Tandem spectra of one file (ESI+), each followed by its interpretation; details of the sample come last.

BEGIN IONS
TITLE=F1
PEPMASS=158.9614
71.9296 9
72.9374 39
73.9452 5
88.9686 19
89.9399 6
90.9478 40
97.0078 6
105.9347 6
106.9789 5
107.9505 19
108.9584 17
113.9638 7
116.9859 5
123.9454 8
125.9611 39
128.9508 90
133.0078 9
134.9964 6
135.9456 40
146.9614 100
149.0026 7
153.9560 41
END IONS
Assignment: Likely inorganic or metal-containing ion. Estimated probability 0.80. Retention 2.8 min.

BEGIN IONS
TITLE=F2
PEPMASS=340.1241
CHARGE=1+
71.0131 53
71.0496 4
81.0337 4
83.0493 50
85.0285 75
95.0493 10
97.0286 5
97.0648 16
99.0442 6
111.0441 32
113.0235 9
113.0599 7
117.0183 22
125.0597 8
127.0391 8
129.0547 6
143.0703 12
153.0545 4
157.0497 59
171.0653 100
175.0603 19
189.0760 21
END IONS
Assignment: Ion C12H22NO10+, likely [M+NH4]+ of C12H18O10; structure open. Estimated probability 0.76. Retention 2.9 min.
Chance of each structure for C12H18O10 [M+NH4]+: 0.17 Lepidimoic acid, CC1OC(O)C(OC2OC(C(=O)O)=CC(O)C2O)C(O)C1O; 0.03 CC(O)C(O)C(O)C(C=O)OC1OC(C(=O)O)=CC(O)C1O; 0.80 none of these

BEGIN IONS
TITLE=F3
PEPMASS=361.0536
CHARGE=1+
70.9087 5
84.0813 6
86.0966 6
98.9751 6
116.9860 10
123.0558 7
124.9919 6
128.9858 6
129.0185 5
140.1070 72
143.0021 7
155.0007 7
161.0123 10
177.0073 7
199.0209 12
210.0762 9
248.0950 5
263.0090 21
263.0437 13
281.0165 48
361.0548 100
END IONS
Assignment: Ion formula probably C12H18KO10+. Another ion of the same compound would help confirm this. Much of the strong signal is not assigned to this ion. Retention 2.9 min.

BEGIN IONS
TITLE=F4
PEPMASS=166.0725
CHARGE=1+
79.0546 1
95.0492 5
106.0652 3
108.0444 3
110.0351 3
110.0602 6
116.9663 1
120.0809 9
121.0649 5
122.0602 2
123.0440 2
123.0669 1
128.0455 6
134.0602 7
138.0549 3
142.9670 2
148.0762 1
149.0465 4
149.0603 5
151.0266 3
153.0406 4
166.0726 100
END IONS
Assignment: Neutral losses: NH3 to 149.0465, HNCO to 123.0669. Ion formula C6H8N5O+; adduct and structure open. A better scan would help confirm this. Retention 2.9 min.

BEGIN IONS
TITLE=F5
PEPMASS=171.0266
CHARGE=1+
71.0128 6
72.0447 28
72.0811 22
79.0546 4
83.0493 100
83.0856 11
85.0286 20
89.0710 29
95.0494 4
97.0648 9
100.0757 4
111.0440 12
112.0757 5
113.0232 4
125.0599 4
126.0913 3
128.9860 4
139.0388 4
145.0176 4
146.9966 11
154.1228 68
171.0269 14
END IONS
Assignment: Ion formula probably C5H8NaO5+. Retention 2.9 min.

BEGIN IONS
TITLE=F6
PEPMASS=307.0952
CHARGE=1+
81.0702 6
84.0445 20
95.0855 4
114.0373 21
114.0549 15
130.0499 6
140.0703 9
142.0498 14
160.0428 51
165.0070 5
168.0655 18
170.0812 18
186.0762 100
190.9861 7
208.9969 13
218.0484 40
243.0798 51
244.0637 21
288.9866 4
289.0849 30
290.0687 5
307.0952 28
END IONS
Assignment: Neutral losses: H2O to 289.0849, CH2O2 + H2O to 243.0798. Ion formula probably C11H19N2O6S+. Estimated probability 0.52. Retention 2.9 min.

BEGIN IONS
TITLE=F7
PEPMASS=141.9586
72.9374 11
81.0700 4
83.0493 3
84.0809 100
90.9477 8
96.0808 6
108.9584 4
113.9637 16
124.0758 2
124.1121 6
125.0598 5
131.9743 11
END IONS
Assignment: Reads as iron adduct ion (FeC3H4NO2+). Estimated probability 0.92. Retention 3.0 min.

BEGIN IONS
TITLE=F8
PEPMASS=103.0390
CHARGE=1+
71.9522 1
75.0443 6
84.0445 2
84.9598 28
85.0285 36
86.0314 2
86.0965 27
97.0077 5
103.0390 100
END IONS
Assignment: Neutral losses: H2O to 85.0285, CO to 75.0443. Low-mass fragments fit 85.0285 C4H5O2+, 75.0443 C3H7O2+. Retention 3.1 min.

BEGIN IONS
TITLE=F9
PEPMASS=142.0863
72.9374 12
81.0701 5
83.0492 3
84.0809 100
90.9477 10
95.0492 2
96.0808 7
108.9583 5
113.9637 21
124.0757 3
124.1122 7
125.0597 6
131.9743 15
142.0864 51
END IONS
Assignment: Ion formula probably C7H12NO2+. Estimated probability 0.85. Retention 3.1 min.

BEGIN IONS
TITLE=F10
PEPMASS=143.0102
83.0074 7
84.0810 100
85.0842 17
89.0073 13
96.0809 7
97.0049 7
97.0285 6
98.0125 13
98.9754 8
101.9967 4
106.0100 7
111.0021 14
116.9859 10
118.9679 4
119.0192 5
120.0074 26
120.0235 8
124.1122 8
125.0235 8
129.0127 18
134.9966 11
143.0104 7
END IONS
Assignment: Unknown. Retention 3.2 min.

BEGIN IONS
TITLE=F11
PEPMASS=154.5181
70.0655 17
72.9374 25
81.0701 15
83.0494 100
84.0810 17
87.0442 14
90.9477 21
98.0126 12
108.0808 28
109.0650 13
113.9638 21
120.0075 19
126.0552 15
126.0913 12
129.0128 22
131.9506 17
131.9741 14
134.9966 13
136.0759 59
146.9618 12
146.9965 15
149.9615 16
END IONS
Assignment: Unknown. Retention 3.2 min.

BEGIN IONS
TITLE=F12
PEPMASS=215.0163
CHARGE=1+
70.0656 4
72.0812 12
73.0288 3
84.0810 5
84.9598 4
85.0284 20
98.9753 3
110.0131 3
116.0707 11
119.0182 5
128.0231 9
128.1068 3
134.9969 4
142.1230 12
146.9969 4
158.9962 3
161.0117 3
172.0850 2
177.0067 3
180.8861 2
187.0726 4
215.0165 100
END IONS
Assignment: Low-mass fragments fit 85.0284 C4H5O2+, 73.0288 C3H5O2+. Retention 3.2 min.

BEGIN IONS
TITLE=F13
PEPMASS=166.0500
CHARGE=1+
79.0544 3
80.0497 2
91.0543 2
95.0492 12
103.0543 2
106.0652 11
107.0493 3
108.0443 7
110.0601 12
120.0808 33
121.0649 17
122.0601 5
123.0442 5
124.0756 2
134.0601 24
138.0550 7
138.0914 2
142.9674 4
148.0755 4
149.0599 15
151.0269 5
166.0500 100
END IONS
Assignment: Neutral losses: CO to 138.0550, HNCO to 123.0442, CO2 to 122.0601. Ion formula probably C8H8NO3+. Retention 3.3 min.

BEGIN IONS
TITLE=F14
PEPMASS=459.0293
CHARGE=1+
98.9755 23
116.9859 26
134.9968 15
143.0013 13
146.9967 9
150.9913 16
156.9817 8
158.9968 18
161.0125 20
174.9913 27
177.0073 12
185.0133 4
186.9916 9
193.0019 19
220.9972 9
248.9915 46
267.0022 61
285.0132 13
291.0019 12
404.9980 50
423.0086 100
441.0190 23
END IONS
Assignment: Neutral losses: H2O to 441.0190, 2 H2O to 423.0086, 3 H2O to 404.9980. Retention 3.3 min.

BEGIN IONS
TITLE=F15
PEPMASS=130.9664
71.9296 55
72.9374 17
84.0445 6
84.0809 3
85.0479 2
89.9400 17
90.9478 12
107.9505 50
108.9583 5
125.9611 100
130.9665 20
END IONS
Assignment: Likely inorganic or metal-containing ion. Estimated probability 0.80. Retention 3.3 min.

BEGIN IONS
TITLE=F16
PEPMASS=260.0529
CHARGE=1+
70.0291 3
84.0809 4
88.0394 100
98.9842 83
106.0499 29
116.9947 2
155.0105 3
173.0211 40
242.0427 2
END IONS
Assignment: Likely glycero-3-phosphoserine, NC(COP(=O)(O)OCC(O)CO)C(=O)O (C6H14NO8P, [M+H]+). Estimated probability 0.75. Retention 3.4 min.
Chance of each structure for C6H14NO8P [M+H]+: 0.75 glycero-3-phosphoserine, NC(COP(=O)(O)OCC(O)CO)C(=O)O; 0.05 NC(COP(=O)(O)OC(CO)CO)C(=O)O; 0.20 none of these

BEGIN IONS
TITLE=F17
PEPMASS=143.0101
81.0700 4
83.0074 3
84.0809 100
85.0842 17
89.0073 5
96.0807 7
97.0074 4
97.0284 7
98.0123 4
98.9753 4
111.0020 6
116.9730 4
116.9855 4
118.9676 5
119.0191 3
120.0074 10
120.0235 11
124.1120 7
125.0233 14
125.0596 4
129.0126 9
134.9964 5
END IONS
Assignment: No annotation. Retention 3.5 min.

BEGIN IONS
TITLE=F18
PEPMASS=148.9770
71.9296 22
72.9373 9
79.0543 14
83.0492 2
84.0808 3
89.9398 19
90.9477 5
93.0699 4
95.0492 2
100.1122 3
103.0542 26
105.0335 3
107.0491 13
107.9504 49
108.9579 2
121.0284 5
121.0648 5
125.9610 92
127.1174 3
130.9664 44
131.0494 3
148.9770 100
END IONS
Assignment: Reads as iron adduct ion (FeC2H7NO3+). Estimated probability 0.97. Retention 3.6 min.

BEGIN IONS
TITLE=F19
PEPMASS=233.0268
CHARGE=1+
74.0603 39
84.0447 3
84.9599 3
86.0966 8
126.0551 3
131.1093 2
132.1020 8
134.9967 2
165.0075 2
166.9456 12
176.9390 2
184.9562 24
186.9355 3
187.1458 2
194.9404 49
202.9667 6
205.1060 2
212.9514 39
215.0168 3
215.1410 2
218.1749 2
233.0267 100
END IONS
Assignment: Likely inorganic or metal-containing ion. Estimated probability 0.80. Retention 3.6 min.

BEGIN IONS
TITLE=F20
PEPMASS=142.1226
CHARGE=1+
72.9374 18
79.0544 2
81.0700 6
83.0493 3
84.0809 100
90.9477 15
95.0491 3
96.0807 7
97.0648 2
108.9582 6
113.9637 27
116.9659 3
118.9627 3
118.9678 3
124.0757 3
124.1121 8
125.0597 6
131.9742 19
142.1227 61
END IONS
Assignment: Ion C8H16NO+, likely [M+H]+ of C8H15NO; structure open. Estimated probability 0.72. Retention 3.7 min.
Chance of each structure for C8H15NO [M+H]+: 0.25 Hygrine, CC(=O)CC1CCCN1C; 0.10 Pelletierine, CC(=O)CC1CCCCN1; 0.65 none of these

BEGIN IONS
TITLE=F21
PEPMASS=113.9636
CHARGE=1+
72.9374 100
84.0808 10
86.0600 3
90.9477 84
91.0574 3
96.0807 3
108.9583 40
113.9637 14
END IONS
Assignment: Reads as iron adduct ion (FeC2H4NO+). Estimated probability 0.97. Retention 3.7 min.

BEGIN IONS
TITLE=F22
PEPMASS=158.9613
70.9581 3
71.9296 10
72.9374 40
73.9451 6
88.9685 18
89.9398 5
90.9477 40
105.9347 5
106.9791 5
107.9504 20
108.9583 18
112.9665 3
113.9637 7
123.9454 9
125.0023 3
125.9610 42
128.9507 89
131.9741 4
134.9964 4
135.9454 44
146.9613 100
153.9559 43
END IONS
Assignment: Likely inorganic or metal-containing ion. Estimated probability 0.80. Retention 3.8 min.

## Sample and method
Source: Solanum lycopersicum
MS platform: Q Exactive
Run details: material: Roots; method: Scherzo column, positive ESI, Q Exactive; extract: methanol-water (1:1)
Project: Tomato Endophyte Positive Mode
